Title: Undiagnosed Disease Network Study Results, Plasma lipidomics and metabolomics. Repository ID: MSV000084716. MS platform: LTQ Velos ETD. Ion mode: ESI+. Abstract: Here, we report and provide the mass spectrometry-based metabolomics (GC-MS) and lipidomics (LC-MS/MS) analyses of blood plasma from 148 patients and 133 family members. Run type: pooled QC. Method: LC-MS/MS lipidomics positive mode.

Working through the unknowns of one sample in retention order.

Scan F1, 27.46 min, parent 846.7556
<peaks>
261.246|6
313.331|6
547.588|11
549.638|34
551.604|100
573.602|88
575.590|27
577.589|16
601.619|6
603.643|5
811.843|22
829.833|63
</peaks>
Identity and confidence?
Composition C53H100NO6+; not identified further. A better scan would help confirm this.

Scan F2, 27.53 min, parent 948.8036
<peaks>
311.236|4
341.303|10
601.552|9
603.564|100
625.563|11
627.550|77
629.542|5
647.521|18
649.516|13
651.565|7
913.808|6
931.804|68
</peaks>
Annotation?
Composition C61H106NO6+; not identified further. A better scan would help confirm this.
Peak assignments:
  m/z 931.804 C61H105NO5+•
  m/z 627.550 C45H71O+

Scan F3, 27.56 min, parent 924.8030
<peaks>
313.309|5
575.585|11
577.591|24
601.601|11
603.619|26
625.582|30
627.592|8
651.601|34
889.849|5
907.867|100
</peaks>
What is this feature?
Tentative composition C59H106NO6+. A better scan would help confirm this.

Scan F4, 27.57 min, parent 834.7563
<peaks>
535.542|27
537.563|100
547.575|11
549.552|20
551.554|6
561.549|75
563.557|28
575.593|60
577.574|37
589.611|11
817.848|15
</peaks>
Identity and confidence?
Tentative composition C52H100NO6+.

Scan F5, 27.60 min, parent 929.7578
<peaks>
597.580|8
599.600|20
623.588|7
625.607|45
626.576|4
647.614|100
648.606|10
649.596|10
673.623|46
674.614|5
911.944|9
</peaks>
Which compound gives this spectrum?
Tentative composition C59H102NaO6+.
Peak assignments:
  m/z 599.600 C38H79O4+

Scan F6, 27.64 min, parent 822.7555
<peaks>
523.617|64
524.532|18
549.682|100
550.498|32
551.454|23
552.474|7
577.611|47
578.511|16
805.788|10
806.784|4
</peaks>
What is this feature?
Tentative composition C51H100NO6+.

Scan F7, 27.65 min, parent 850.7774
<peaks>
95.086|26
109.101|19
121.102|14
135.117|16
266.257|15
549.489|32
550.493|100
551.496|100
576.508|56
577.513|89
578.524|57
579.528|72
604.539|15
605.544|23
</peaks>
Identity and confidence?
Composition C53H102NO6+; not identified further. The selected precursor is its M+2 isotope peak.

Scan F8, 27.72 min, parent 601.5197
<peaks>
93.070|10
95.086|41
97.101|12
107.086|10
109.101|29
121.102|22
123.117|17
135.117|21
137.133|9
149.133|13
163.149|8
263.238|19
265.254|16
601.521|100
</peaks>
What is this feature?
Tentative composition C39H69O4+.
Peak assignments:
  m/z 601.521 C39H69O4+ precursor
  m/z 265.254 C18H33O+
  m/z 263.238 C18H31O+
  m/z 163.149 C12H19+
  m/z 149.133 C11H17+
  m/z 137.133 C10H17+
  m/z 135.117 C10H15+
  m/z 123.117 C9H15+
  m/z 121.102 C9H13+
  m/z 109.101 C8H13+
  m/z 107.086 C8H11+
  m/z 97.101 C7H13+
  m/z 95.086 C7H11+
  m/z 93.070 C7H9+

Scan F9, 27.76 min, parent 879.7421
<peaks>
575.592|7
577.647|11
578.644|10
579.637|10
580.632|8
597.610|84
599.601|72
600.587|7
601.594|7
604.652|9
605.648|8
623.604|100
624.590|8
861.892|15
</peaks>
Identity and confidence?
Composition C55H100NaO6+; not identified further. A better scan would help confirm this.

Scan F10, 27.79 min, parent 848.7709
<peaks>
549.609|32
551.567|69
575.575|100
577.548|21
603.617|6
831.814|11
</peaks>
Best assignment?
Composition C53H102NO6+; not identified further. Class: Glycerolipids. A better scan would help confirm this.
Peak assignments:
  m/z 575.575 C39H75O2+

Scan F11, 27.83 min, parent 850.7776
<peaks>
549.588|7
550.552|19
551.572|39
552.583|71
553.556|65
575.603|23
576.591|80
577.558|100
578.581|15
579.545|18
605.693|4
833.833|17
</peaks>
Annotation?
Tentative composition C53H102NO6+. The selected precursor is its M+2 isotope peak.

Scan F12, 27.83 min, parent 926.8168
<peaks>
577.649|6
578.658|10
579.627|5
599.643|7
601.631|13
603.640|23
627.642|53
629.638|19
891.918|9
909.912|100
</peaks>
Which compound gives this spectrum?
Tentative composition C59H108NO6+.

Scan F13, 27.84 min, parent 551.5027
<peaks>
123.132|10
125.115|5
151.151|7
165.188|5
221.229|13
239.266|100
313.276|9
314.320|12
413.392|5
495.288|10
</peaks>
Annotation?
Composition C35H67O4+; not identified further. A better scan would help confirm this.

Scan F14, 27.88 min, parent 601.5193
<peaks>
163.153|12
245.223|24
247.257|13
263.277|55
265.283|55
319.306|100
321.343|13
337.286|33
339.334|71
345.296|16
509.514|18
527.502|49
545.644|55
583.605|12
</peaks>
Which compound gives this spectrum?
Tentative composition C39H69O4+.

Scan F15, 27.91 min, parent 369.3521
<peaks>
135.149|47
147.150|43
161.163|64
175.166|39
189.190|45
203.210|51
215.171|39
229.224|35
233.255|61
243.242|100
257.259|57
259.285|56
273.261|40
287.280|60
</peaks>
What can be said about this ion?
Tentative composition C27H45+. A better scan would help confirm this. Some main peaks are unassigned, so the spectrum may be mixed.
